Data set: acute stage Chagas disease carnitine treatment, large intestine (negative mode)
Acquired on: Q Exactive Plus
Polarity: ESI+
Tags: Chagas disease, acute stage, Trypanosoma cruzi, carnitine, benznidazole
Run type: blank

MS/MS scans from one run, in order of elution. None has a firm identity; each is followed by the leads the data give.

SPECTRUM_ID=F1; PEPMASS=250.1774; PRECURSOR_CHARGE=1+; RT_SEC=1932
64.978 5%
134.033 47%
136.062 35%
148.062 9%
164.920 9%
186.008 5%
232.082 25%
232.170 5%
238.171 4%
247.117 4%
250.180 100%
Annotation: Low-mass fragments fit 148.062 C6H6N5+, 136.062 C5H6N5+.

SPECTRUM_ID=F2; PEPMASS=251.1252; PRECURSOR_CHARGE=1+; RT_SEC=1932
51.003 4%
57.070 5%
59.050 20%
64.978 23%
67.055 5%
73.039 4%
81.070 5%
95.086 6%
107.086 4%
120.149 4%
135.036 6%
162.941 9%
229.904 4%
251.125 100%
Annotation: Ion formula probably C12H20NaO4+. This spectrum alone may not be enough to confirm it.

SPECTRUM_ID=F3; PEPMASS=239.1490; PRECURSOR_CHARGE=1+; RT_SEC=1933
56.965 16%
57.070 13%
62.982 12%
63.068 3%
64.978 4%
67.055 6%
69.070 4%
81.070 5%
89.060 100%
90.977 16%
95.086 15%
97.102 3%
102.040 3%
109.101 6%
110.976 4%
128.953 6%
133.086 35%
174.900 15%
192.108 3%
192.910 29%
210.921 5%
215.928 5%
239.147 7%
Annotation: [M+H]+ of C10H22O6; a weak lead is pentaethylene glycol, OCCOCCOCCOCCOCCO or something close to it.
Structure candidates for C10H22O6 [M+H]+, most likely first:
- pentaethylene glycol, OCCOCCOCCOCCOCCO (0.31)
- none of these (0.69)
Annotated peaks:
- m/z 57.070 C4H9+ loss of C6H14O6
- m/z 67.055 C5H7+ loss of C5H16O6
- m/z 69.070 C5H9+ loss of C5H14O6
- m/z 81.070 C6H9+ loss of C4H14O6
- m/z 89.060 C4H9O2+ loss of C6H14O4
- m/z 95.086 C7H11+ loss of C3H12O6
- m/z 109.101 C8H13+ loss of C2H10O6
- m/z 133.086 C6H13O3+ loss of C4H10O3
- m/z 239.147 precursor

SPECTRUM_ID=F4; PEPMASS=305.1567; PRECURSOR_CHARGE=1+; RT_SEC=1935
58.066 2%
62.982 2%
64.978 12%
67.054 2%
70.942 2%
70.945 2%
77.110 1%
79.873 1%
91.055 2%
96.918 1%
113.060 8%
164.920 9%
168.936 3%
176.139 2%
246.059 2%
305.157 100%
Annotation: Low-mass fragments fit 113.060 C6H9O2+, 91.055 C7H7+, 67.054 C5H7+.

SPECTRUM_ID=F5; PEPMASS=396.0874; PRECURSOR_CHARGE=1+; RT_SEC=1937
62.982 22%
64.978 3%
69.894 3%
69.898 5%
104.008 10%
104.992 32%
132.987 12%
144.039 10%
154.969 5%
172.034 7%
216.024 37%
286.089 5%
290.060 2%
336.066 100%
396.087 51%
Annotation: Losses from the precursor: C2H4O2 to 336.066, C6H12O6 to 216.024.

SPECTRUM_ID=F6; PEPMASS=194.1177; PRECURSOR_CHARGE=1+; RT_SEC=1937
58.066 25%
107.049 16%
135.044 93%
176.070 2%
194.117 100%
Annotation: Tentatively (4-carboxyphenyl)methyl-trimethylazanium, C[N+](C)(C)Cc1ccc(C(=O)O)cc1 (C11H16NO2, [M]+).
Structure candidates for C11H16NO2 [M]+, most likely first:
- (4-carboxyphenyl)methyl-trimethylazanium, C[N+](C)(C)Cc1ccc(C(=O)O)cc1 (0.58)
- (3-carboxyphenyl)methyl-trimethylazanium, C[N+](C)(C)Cc1cccc(C(=O)O)c1 (0.06)
- none of these (0.36)
Annotated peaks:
- m/z 58.066 C3H8N+ loss of C8H8O2
- m/z 107.049 C7H7O+ loss of C4H9NO
- m/z 135.044 C8H7O2+ loss of C3H9N
- m/z 194.117 precursor

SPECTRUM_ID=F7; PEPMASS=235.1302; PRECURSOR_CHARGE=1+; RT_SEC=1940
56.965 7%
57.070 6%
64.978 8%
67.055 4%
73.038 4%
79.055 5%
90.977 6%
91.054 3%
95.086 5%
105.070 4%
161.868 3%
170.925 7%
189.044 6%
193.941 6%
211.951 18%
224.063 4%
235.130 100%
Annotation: Ion formula probably C12H20NaO3+.

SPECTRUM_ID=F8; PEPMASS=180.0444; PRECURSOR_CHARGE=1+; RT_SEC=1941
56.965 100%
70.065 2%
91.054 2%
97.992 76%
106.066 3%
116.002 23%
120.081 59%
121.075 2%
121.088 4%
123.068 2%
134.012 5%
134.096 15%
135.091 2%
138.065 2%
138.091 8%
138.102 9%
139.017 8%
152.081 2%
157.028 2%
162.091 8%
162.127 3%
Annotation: Likely calcium adduct ion: CaC6H10N3O+.
